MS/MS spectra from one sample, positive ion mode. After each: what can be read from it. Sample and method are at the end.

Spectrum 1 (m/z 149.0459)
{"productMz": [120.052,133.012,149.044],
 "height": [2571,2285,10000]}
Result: Tentative composition C6H13S2+. A better scan would help confirm this. RT 2.4 min.

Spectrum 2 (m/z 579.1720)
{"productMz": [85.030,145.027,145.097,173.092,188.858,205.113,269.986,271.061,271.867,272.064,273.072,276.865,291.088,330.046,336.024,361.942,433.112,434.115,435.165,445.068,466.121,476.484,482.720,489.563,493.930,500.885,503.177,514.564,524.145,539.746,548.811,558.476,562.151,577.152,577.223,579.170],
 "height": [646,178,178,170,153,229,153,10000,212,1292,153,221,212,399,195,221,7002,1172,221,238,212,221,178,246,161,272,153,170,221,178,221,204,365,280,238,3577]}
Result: The ion is C27H31O14+. A better scan would help confirm this. Estimated probability 0.98. RT 2.7 min.
Peaks:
  m/z 579.170 precursor
  m/z 433.112 C21H21O10+
  m/z 271.061 C15H11O5+

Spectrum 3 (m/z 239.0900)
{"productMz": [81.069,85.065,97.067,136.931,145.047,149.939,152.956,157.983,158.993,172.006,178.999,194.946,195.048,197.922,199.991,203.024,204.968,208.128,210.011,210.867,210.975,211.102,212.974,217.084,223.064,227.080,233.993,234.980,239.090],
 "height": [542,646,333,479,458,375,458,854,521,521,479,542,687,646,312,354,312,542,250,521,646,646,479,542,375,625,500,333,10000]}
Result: Tentative composition C10H16NaO5+. This ion alone may not settle the call. RT 2.9 min.

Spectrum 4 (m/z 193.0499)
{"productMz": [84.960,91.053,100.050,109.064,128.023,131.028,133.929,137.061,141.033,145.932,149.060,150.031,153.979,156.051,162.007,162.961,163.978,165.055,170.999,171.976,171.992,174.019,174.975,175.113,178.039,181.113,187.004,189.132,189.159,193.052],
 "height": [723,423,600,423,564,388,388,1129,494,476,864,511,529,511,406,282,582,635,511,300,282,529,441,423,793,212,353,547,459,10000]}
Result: Losses from the precursor: CO to 165.055, CH5N to 162.007, CO2 to 149.060. RT 2.8 min.

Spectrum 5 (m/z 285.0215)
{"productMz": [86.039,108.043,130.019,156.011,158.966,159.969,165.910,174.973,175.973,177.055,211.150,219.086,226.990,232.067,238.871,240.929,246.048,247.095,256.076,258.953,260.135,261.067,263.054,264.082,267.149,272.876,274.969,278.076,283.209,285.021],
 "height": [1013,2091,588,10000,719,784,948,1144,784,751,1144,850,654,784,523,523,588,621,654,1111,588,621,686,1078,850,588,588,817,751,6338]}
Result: [M+H]+ of C10H9ClN4O2S; best candidate, uncertain: Sulfaclozine, Nc1ccc(S(=O)(=O)Nc2cncc(Cl)n2)cc1. Class: Benzene and substituted derivatives. Estimated probability 0.56. RT 2.3 min.
Ranked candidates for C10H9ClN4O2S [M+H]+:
  Sulfaclozine, Nc1ccc(S(=O)(=O)Nc2cncc(Cl)n2)cc1: 56%
  Sulfachloropyridazine, Nc1ccc(S(=O)(=O)Nc2ccc(Cl)nn2)cc1: 34%
  none of these: 10%
Peaks:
  m/z 285.021 precursor
  m/z 174.973 C5H4ClN2OS+
  m/z 158.966 C6H4ClOS+
  m/z 156.011 C6H6NO2S+
  m/z 108.043 C6H6NO+

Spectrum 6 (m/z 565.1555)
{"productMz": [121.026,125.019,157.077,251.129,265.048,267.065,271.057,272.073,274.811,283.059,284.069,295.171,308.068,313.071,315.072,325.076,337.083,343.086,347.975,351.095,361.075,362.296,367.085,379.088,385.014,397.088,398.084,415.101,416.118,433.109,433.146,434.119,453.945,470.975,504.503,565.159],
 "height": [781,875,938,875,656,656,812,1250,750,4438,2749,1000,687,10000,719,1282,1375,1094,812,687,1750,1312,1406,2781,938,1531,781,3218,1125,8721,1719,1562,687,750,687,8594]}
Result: [M+H]+ of C26H28O14; a weak lead is Isovitexin 2''-O-arabinoside, O=c1cc(-c2ccc(O)cc2)oc2cc(O)c(C3OC(CO)C(O)C(O)C3OC3OCC(O)C(O)C3O)c(O)c12 or something close to it. Estimated probability 0.56. RT 2.3 min.
Ranked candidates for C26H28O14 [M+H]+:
  Isovitexin 2''-O-arabinoside, O=c1cc(-c2ccc(O)cc2)oc2cc(O)c(C3OC(CO)C(O)C(O)C3OC3OCC(O)C(O)C3O)c(O)c12: 6%
  O=c1cc(-c2ccc(O)cc2)oc2c(C3OC(CO)C(O)C(O)C3OC3OC(CO)C(O)C3O)c(O)cc(O)c12: 4%
  none of these: 90%
Peaks:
  m/z 565.159 precursor
  m/z 433.146 C22H25O9+
  m/z 433.109 C21H21O10+
  m/z 415.101 C21H19O9+
  m/z 397.088 C21H17O8+
  m/z 379.088 C14H19O12+
  m/z 367.085 C13H19O12+
  m/z 361.075 C14H17O11+
  m/z 343.086 C11H19O12+
  m/z 337.083 C23H13O3+
  m/z 325.076 C11H17O11+
  m/z 315.072 C13H15O9+
  m/z 313.071 C17H13O6+
  m/z 295.171 C20H23O2+
  m/z 283.059 C16H11O5+
  m/z 271.057 C15H11O5+
  m/z 267.065 C16H11O4+
  m/z 265.048 C16H9O4+
  m/z 251.129 C14H19O4+

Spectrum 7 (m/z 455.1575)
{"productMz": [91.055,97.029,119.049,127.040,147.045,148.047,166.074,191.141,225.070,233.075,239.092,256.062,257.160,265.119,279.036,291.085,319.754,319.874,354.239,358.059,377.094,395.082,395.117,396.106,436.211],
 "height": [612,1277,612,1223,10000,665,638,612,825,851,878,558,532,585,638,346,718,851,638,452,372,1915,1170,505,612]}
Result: The ion is C21H27O11+. A better scan would help confirm this. RT 3.1 min.

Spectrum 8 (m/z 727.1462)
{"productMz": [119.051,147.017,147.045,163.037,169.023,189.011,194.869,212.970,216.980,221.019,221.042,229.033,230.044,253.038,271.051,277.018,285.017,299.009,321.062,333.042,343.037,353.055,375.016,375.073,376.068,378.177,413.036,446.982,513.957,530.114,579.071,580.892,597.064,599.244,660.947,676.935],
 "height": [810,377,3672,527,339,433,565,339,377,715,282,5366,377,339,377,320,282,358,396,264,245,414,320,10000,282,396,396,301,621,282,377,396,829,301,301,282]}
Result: Tentative composition C32H32NaO18+. Estimated probability 0.84. RT 2.9 min.
Ranked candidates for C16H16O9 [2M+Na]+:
  COC(=O)CC(C(=O)O)C(OC(=O)C=Cc1ccc(O)cc1)C(=O)O: 18%
  COC(=O)C(CC(=O)O)C(OC(=O)C=Cc1ccc(O)cc1)C(=O)O (in silico): 7%
  none of these: 75%
Peaks:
  m/z 163.037 C7H8NaO3+
  m/z 147.045 C9H7O2+

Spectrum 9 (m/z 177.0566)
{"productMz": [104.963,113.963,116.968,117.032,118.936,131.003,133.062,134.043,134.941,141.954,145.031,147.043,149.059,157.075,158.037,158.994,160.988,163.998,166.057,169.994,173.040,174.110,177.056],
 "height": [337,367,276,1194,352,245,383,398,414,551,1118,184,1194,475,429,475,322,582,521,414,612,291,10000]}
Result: Losses from the precursor: CH4O to 145.031. RT 3.1 min.

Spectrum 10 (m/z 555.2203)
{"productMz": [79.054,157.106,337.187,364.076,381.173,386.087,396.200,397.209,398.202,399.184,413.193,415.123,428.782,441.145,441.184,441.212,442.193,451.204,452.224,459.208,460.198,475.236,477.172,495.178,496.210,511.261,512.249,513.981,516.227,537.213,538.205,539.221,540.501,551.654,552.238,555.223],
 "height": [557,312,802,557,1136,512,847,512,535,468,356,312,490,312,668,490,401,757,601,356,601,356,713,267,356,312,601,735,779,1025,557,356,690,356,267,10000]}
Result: Tentative composition C28H36NaO10+. RT 3.5 min.

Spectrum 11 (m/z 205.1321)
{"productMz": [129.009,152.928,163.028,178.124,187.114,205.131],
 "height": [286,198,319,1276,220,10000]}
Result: The ion is C10H18N2NaO+. A better scan would help confirm this. RT 3.0 min.

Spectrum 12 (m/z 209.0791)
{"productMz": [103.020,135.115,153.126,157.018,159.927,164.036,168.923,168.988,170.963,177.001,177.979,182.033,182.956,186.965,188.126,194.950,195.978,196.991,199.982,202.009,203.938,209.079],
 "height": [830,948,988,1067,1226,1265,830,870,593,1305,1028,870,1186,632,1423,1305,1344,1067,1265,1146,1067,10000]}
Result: Tentative composition C9H14NaO4+. This ion alone may not settle the call. Some main peaks are unassigned, so the spectrum may be mixed. RT 2.6 min.

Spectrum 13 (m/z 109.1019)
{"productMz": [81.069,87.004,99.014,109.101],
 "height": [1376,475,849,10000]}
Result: Tentative composition C8H13+. A better scan would help confirm this. Estimated probability 0.74. RT 2.2 min.
Peaks:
  m/z 109.101 precursor
  m/z 81.069 C6H9+ (C2H4 lost)

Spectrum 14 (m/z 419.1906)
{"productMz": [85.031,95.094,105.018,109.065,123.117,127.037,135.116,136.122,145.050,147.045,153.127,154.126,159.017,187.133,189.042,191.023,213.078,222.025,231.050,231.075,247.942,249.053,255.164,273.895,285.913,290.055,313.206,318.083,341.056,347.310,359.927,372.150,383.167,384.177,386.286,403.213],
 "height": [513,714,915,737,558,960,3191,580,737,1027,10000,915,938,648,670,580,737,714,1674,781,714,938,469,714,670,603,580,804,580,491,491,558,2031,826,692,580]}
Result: Tentative composition C19H31O10+. Estimated probability 0.78. RT 2.6 min.
Ranked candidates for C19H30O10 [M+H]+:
  CC(C)C1=CC(OC2OC(COC(=O)CC(=O)O)C(O)C(O)C2O)C(C)(O)CC1: 14%
  CC(C)C1=C(OC2OC(COC(=O)CC(=O)O)C(O)C(O)C2O)CC(C)(O)CC1: 6%
  none of these: 80%
Peaks:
  m/z 383.167 C19H27O8+ (2 H2O lost)
  m/z 231.050 C9H11O7+
  m/z 187.133 C10H19O3+
  m/z 153.127 C10H17O+
  m/z 147.045 C9H7O2+
  m/z 145.050 C6H9O4+
  m/z 135.116 C10H15+
  m/z 123.117 C9H15+
  m/z 109.065 C7H9O+
  m/z 105.018 C3H5O4+

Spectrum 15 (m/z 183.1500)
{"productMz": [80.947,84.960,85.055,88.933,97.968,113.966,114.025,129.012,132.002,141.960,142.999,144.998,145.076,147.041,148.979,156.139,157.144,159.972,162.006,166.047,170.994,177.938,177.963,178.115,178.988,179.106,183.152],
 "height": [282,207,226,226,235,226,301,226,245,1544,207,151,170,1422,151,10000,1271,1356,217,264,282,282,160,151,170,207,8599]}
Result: Losses from the precursor: HCN to 156.139. Candidate ion formulas, none certain: C10H19N2O+, score 0.09. RT 3.0 min.

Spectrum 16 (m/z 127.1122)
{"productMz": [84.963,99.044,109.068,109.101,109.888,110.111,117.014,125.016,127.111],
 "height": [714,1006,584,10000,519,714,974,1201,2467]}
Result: The ion is C8H15O+. A better scan would help confirm this. Estimated probability 0.97. RT 2.2 min.
Peaks:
  m/z 127.111 precursor
  m/z 109.101 C8H13+ (H2O lost)

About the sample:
Organism: Citrus medica
MS platform: maXis 4G
This injection: strain: Citron; material: leaf; extract: ethanol
Title: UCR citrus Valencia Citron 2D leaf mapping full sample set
